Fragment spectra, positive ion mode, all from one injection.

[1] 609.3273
120.0808 7 <C8H10N+> / 124.0761 5 <C7H10NO+> / 180.1025 83 <C10H14NO2+> / 181.1032 8 / 303.1704 100 <C17H23N2O3+> / 304.1727 23 / 319.1631 5 / 320.1703 5 <C14H26NO7+> /
337.1109 7 / 483.2275 8 / 484.2389 11 / 484.2790 5 <C27H38N3O5+> / 607.3138 13 / 609.3309 30 <C33H45N4O7+ precursor>
Ion C33H45N4O7+, likely [M+H]+ of C33H44N4O7; structure open. A better scan would help confirm this. Observed at 3.8 min.
Ranked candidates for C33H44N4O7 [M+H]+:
CCC1=C(C)C(Cc2[nH]c(Cc3[nH]c(CC4NC(=O)C(C)=C4CCO)c(C)c3CCC(=O)O)c(CCC(=O)O)c2C)NC1=O, p=22%
CC=C1C(=O)NC(Cc2[nH]c(Cc3[nH]c(=CC4NC(=O)C(C)C4CC)c(=CO)c3CCC(=O)O)c(CCC(=O)O)c2C)C1C, p=3%
CCC1C(=O)NC(Cc2[nH]c(Cc3[nH]c(C=C4NC(=O)C(C)C4CC)c(C)c3CCC(=O)O)c(CCC(=O)O)c2C)C1=CO, p=3%
something else, p=72%

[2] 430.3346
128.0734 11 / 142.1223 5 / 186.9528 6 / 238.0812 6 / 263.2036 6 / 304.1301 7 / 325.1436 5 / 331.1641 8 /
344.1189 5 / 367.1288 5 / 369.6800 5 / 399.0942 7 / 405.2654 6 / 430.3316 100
Tentative composition C27H44NO3+. A better scan would help confirm this. Observed at 3.6 min.

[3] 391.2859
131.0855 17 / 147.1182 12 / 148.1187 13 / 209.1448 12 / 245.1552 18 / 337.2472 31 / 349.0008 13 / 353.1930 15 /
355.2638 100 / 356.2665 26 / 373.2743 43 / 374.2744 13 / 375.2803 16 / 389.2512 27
Ion formula C24H39O4+; adduct and structure open. Observed at 3.7 min.

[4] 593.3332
164.0714 6 <C9H10NO2+> / 211.1219 6 <C14H15N2+> / 285.1602 12 <C17H21N2O2+> / 343.1657 100 <C19H23N2O4+> / 344.1719 71 / 345.1774 16 / 346.1809 3 / 466.2339 3 /
467.2408 5 <C28H35O6+> / 468.2476 10 <C26H34N3O5+> / 469.2564 9 <C28H37O6+> / 470.2635 5 <C26H36N3O5+> / 591.3170 64 / 593.3335 95 <C33H45N4O6+ precursor>
Ion C33H45N4O6+, likely [M+H]+ of C33H44N4O6; structure open. Observed at 3.6 min.
Ranked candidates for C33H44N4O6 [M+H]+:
CCC1=C(C)C(=O)NC1CC1=NC(=Cc2[nH]c(CC3NC(=O)C(CC)C3C)c(C)c2CCC(=O)O)C(CCC(=O)O)=C1C (in silico), p=12%
CCC=C(C)C(Cc1[nH]c(C=C2N=C(CC3NC(=O)C(C)=C3CC)C(C)=C2CCC(=O)O)c(CCC(=O)O)c1C)NC=O, p=4%
something else, p=84%

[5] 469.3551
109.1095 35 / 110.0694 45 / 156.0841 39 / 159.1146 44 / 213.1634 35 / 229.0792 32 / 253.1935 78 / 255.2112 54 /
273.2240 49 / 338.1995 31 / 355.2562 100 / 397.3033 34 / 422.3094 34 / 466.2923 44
Tentative composition C27H49O6+. A better scan would help confirm this. Much of the strong signal is not assigned to this ion. Observed at 4.0 min.

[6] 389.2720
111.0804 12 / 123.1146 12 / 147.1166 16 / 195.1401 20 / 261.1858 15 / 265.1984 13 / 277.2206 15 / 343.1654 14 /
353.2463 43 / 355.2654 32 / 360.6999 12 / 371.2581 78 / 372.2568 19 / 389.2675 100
Ion formula C24H37O4+; adduct and structure open. A better scan would help confirm this. Observed at 4.0 min.

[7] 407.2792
171.1184 13 / 197.1340 17 <C15H17+> / 213.1684 16 / 243.1386 12 / 307.2403 21 <C23H31+> / 325.2529 31 <C23H33O+ loss of CH6O4> / 335.2354 17 <C24H31O+ loss of H8O4> / 353.2472 100 <C24H33O2+ loss of 3 H2O> /
354.2462 32 / 371.2612 49 <C24H35O3+ loss of 2 H2O> / 372.2608 27 / 389.2668 82 <C24H37O4+ loss of H2O> / 390.2722 23 / 407.2844 20
[M+H]+ of C24H38O5; best candidate, uncertain: 3-alpha-7-beta-12-keto, CC(CCC(=O)O)C1CCC2C3C(O)CC4CC(O)CCC4(C)C3CC(=O)C12C. Observed at 3.8 min.
Ranked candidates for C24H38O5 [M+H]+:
3-alpha-7-beta-12-keto, CC(CCC(=O)O)C1CCC2C3C(O)CC4CC(O)CCC4(C)C3CC(=O)C12C, p=55%
3alpha,12beta-Dihydroxy-11-oxo-5beta-cholan-24-oic Acid, CC(CCC(=O)O)C1CCC2C3CCC4CC(O)CCC4(C)C3C(=O)C(O)C12C, p=5%
CC(CCC(=O)O)C1CC(=O)C2C3CCC4CC(O)CCC4(C)C3CC(O)C12C, p=4%
something else, p=36%

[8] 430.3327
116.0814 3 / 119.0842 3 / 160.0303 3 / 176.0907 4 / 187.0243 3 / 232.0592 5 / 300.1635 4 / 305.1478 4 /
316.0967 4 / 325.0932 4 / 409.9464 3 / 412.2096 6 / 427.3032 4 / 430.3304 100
Tentative composition C27H44NO3+. A better scan would help confirm this. Observed at 3.7 min.

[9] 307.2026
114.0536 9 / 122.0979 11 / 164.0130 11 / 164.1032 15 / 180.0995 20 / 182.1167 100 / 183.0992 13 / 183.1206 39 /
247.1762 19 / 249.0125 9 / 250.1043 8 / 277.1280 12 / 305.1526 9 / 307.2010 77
Tentative composition C17H27N2O3+. A better scan would help confirm this. Observed at 3.7 min.

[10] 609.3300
180.1013 100 <C10H14NO2+> / 181.0996 12 / 301.1516 26 <C12H21N4O5+> / 302.1544 11 / 303.1714 68 <C17H23N2O3+> / 315.1416 18 / 317.1536 54 <C22H21O2+> / 317.1997 11 /
348.1592 14 <C22H22NO3+> / 484.2455 12 / 555.8509 12 / 606.2971 14 / 607.3066 29 / 609.3295 62 <C33H45N4O7+ precursor>
Tentative composition C33H45N4O7+. A better scan would help confirm this. Observed at 3.8 min.

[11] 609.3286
124.0836 13 / 180.1044 73 / 181.1060 13 / 290.9743 11 / 301.1573 17 / 303.1706 68 <C17H23N2O3+> / 317.1497 100 <C17H21N2O4+> / 318.1524 41 /
391.1075 10 / 423.5054 12 / 591.3182 11 <C33H43N4O6+ loss of H2O> / 591.7166 10 / 607.3170 40 / 609.3315 31 <C33H45N4O7+ precursor>
Tentative composition C33H45N4O7+. A better scan would help confirm this. Observed at 3.7 min.
Ranked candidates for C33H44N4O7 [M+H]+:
CCC1=C(C)C(Cc2[nH]c(Cc3[nH]c(CC4NC(=O)C(C)=C4CCO)c(C)c3CCC(=O)O)c(CCC(=O)O)c2C)NC1=O, p=10%
something else, p=90%

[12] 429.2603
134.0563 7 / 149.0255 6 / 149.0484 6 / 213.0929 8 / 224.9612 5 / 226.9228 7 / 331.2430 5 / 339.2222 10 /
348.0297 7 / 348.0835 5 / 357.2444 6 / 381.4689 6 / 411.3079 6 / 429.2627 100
Ion formula C24H38NaO5+; adduct and structure open. This ion alone may not settle the call. Observed at 3.8 min.

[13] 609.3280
136.0734 12 / 164.0712 8 <C9H10NO2+> / 180.1027 92 <C10H14NO2+> / 181.1020 18 <C14H13+> / 302.1633 11 / 303.1706 100 <C17H23N2O3+> / 304.1756 33 / 317.1500 18 <C17H21N2O4+> /
365.1357 7 / 482.2273 9 <C26H32N3O6+> / 484.2443 24 <C26H34N3O6+> / 485.2495 12 / 607.2461 10 / 609.3253 37 <C33H45N4O7+ precursor>
Tentative composition C33H45N4O7+. A better scan would help confirm this. Observed at 3.8 min.

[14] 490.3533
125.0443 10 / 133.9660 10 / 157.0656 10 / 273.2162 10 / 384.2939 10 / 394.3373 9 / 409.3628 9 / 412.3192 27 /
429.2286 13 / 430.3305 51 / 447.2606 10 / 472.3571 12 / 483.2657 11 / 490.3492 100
Tentative composition C29H48NO5+. Observed at 4.0 min.

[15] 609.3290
112.0720 9 / 124.0761 17 <C7H10NO+> / 180.1011 100 <C10H14NO2+> / 181.1056 16 / 287.1366 13 / 301.1545 40 <C17H21N2O3+> / 303.1677 69 <C12H23N4O5+> / 304.1728 25 /
317.1517 23 / 337.1096 9 <C20H17O5+> / 505.2524 11 / 606.2961 9 / 607.3006 9 / 609.3257 23 <C33H45N4O7+ precursor>
Tentative composition C33H45N4O7+. Observed at 3.8 min.

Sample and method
Organism: Homo sapiens
Acquired on: impact
Time: day 24
Method: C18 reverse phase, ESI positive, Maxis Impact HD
Clinical group: healthy
Extract: ethanol-water (9:1)
Material: feces
Title: Malawi Legume Study
